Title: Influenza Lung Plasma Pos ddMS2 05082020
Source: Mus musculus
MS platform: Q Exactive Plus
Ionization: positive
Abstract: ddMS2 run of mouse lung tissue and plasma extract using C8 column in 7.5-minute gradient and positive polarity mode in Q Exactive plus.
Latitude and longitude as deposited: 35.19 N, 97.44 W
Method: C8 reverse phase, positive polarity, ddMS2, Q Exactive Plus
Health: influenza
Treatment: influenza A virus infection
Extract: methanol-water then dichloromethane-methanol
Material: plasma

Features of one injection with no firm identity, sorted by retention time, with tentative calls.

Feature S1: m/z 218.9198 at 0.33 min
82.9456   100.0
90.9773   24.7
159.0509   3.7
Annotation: Tentative composition C3HCl2F3NaO2+. Estimated probability 0.58.
Ranked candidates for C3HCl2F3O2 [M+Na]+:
- dichloromethyl 2,2,2-trifluoroacetate, O=C(OC(Cl)Cl)C(F)(F)F 0.36
- none of these 0.64
Fragment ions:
- 82.9456 CHCl2+

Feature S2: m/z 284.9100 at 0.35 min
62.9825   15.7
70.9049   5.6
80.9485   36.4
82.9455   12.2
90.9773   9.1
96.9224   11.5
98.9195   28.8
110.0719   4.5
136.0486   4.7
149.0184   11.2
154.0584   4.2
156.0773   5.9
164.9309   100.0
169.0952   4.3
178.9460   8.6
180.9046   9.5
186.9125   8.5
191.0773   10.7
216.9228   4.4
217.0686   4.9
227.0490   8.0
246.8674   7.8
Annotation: Reads as inorganic or metal-containing ion. Estimated probability 0.80.

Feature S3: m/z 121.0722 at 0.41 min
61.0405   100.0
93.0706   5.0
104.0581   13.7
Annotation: Tentative composition C2H9N4O2+. Estimated probability 0.64.

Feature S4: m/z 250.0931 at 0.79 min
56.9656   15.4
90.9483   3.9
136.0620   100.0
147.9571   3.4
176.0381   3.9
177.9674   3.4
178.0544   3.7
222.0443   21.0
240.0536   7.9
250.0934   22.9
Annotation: Tentative composition C10H12N5O3+. Another ion of the same compound would help confirm this. Estimated probability 0.72.
Fragment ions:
- 136.0620 C5H6N5+
- 250.0934 C10H12N5O3+ (precursor)

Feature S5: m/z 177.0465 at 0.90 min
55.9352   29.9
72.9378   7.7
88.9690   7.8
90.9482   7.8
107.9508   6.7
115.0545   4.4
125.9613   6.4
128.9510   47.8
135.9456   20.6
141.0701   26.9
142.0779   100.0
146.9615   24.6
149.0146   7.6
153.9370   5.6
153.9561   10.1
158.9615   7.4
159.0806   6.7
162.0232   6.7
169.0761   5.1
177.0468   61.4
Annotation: Composition C11H10Cl+; not identified further. Possibly formed in the source.

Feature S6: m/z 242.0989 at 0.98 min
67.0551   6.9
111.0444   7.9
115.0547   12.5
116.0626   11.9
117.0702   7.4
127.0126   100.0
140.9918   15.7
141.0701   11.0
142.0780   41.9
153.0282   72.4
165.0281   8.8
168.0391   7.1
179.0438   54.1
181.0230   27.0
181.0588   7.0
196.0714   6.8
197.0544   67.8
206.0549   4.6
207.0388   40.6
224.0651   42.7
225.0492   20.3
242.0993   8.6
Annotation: Composition C9H17NNaO5+; not identified further. Some main peaks are unassigned, so the spectrum may be mixed.

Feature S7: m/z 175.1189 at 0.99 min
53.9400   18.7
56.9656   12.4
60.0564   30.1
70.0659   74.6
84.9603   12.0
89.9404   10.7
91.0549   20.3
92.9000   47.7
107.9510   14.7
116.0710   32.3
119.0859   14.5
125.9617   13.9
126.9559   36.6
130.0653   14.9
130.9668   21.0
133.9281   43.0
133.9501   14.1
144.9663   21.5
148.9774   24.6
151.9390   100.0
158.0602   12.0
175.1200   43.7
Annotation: Tentative composition C6H15N4O2+. Possibly formed in the source. Some main peaks are unassigned, so the spectrum may be mixed.

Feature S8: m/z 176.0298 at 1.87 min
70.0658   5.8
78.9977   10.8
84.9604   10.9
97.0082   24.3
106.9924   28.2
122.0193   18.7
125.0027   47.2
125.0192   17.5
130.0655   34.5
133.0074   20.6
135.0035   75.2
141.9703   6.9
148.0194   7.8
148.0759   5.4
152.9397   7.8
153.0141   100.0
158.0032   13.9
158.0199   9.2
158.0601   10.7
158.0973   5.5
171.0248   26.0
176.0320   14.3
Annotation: Formula: undetermined. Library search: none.

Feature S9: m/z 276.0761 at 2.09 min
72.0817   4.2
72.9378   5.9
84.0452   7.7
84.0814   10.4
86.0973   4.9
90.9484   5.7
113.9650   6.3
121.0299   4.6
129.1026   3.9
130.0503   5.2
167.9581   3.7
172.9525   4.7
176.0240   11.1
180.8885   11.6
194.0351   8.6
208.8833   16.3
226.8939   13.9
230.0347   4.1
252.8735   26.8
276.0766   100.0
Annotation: Composition C13H16ClNNaO2+; not identified further. Another ion of the same compound would help confirm this.

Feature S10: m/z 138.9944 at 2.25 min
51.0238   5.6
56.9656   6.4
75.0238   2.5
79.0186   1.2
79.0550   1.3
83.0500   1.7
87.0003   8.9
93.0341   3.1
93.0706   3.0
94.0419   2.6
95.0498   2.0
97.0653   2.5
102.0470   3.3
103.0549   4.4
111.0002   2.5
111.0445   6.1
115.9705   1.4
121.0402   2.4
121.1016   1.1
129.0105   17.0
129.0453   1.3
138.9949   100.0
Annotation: Tentative composition C7H4ClO+. This spectrum alone may not be enough to confirm it.

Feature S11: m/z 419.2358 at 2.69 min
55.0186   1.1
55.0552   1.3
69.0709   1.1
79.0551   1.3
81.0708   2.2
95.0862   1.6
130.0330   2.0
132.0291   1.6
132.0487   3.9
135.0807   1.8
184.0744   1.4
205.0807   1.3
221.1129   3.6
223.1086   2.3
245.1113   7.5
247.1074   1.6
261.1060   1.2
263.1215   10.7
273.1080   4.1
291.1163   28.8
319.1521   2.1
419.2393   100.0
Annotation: Formula candidates: C23H35N2O3S+ (81% of fragment height). Top candidate: [M+H]+ of C23H34N2O3S. Under C23H35N2O3S+: main product ions: 319.1521 C22H23S+, 291.1163 C15H19N2O2S+, 273.1080 C15H17N2OS+, 263.1215 C14H19N2OS+, 261.1060 C14H17N2OS+, 245.1113 C14H17N2S+, 223.1086 C11H15N2O3+, 205.0807 C11H13N2S+, 135.0807 C9H11O+, 132.0487 C5H10NOS+, 130.0330 C5H8NOS+, 95.0862 C7H11+, 81.0708 C6H9+, 79.0551 C6H7+, 55.0552 C4H7+. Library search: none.

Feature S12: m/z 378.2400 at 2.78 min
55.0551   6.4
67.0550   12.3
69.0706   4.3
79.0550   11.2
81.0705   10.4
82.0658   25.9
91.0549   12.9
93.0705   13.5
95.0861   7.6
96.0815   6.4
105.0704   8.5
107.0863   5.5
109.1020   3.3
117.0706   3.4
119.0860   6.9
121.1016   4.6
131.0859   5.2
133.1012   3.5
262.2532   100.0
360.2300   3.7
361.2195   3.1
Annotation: Composition C18H37NO5P+; not identified further. Some main peaks are unassigned, so the spectrum may be mixed.

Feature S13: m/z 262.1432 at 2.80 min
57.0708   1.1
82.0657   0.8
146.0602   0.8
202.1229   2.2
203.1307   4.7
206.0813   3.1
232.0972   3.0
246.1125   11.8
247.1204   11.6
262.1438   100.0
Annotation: C15H20NO3+; most likely C15H19NO3 as [M+H]+. No structure assigned. Likely class: Benzoxazoles. Estimated probability 0.96.
Fragment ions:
- 57.0708 C4H9+
- 82.0657 C5H8N+
- 146.0602 C9H8NO+
- 202.1229 C13H16NO+
- 203.1307 C13H17NO+•
- 206.0813 C11H12NO3+
- 232.0972 C13H14NO3+
- 247.1204 C14H17NO3+•
- 262.1438 C15H20NO3+ (precursor)

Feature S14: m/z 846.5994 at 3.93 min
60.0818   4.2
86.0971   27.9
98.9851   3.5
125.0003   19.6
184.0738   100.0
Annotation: Tentative composition C49H85NO8P+. Estimated probability 0.82.
Fragment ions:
- 60.0818 C3H10N+
- 86.0971 C5H12N+
- 125.0003 C2H6O4P+
- 184.0738 C5H15NO4P+

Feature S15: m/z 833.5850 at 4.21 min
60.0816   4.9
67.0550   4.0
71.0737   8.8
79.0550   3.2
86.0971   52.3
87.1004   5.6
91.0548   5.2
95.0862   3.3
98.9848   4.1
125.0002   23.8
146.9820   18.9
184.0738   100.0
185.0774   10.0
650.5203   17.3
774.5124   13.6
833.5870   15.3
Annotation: Small ions: 91.0548 C7H7+, 86.0971 C5H12N+. Formula: undetermined. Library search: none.

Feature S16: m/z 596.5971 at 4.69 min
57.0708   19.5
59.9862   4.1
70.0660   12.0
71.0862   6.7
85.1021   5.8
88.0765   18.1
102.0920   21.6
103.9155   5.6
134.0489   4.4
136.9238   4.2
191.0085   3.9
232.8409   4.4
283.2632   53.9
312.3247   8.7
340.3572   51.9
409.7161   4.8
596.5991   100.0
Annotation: Composition C38H78NO3+; not identified further.

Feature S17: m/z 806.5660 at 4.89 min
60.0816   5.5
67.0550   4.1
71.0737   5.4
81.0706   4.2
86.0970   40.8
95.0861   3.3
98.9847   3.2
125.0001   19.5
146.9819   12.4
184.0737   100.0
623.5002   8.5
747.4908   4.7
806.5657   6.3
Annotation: Probably PC 38:6, C46H80NO8P, as [M+H]+. Estimated probability 0.81.
Fragment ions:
- 60.0816 C3H10N+
- 67.0550 C5H7+
- 81.0706 C6H9+
- 86.0970 C5H12N+
- 125.0001 C2H6O4P+
- 184.0737 C5H15NO4P+
- 806.5657 C46H81NO8P+ (precursor)

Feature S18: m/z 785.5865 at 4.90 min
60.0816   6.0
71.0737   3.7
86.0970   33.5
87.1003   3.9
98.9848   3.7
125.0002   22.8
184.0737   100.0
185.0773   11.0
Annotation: Tentative composition C42H84NNaO8P+. The selected precursor is its M+1 isotope peak. Estimated probability 0.75.

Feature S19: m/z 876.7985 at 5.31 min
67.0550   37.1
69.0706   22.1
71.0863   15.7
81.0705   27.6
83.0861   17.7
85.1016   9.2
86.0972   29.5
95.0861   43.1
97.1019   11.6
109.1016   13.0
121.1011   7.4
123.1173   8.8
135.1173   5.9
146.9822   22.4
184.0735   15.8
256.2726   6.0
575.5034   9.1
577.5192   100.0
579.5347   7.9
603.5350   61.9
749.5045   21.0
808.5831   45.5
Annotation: Composition C55H106NO6+; not identified further. Likely class: Glycerolipids. Estimated probability 0.97.
Fragment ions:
- 67.0550 C5H7+
- 69.0706 C5H9+
- 71.0863 C5H11+
- 81.0705 C6H9+
- 83.0861 C6H11+
- 85.1016 C6H13+
- 95.0861 C7H11+
- 97.1019 C7H13+
- 109.1016 C8H13+
- 121.1011 C9H13+
- 123.1173 C9H15+
- 135.1173 C10H15+
- 184.0735 C9H12O4+•
- 603.5350 C39H71O4+

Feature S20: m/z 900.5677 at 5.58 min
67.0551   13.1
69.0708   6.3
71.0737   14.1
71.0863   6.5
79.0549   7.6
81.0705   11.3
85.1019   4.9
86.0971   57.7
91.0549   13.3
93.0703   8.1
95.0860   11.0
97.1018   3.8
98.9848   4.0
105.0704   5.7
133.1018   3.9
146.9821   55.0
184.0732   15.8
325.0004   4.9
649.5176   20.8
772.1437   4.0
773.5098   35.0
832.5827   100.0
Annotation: Small ions: 105.0704 C8H9+, 95.0860 C7H11+, 93.0703 C7H9+, 91.0549 C7H7+, 86.0971 C5H12N+, 81.0705 C6H9+, 79.0549 C6H7+, 71.0863 C5H11+, 69.0708 C5H9+, 67.0551 C5H7+. Formula: undetermined. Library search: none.

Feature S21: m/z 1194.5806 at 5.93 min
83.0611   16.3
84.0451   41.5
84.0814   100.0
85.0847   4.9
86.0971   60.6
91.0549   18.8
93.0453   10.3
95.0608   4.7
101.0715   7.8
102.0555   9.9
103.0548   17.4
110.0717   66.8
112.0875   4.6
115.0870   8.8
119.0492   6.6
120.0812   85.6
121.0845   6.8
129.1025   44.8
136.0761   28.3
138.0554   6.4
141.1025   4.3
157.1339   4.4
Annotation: Small ions: 138.0554 C7H8NO2+, 136.0761 C8H10NO+, 120.0812 C8H10N+, 115.0870 C5H11N2O+, 110.0717 C5H8N3+, 103.0548 C8H7+, 102.0555 C4H8NO2+, 101.0715 C4H9N2O+, 93.0453 C5H5N2+, 91.0549 C7H7+, 86.0971 C5H12N+, 84.0814 C5H10N+, 84.0451 C4H6NO+, 83.0611 C4H7N2+. Often a marker: 136.0761 (tyrosine immonium), 120.0812 (phenylalanine immonium), 110.0717 (histidine immonium); isomers are possible. Formula: undetermined. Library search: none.

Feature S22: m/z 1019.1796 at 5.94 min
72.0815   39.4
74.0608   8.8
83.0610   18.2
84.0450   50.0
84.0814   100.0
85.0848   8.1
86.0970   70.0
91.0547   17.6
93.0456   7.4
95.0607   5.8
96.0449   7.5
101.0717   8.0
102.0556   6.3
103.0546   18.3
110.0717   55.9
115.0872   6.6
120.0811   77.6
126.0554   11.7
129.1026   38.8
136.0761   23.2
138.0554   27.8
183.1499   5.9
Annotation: Small ions: 138.0554 C7H8NO2+, 136.0761 C8H10NO+, 129.1026 C6H13N2O+, 126.0554 C6H8NO2+, 120.0811 C8H10N+, 115.0872 C5H11N2O+, 110.0717 C5H8N3+, 103.0546 C8H7+, 102.0556 C4H8NO2+, 101.0717 C4H9N2O+, 96.0449 C5H6NO+, 95.0607 C5H7N2+, 93.0456 C5H5N2+, 91.0547 C7H7+, 86.0970 C5H12N+, 84.0814 C5H10N+, 84.0450 C4H6NO+, 83.0610 C4H7N2+, 74.0608 C3H8NO+, 72.0815 C4H10N+. Often a marker: 136.0761 (tyrosine immonium), 120.0811 (phenylalanine immonium), 110.0717 (histidine immonium); isomers are possible. Formula: undetermined. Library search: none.
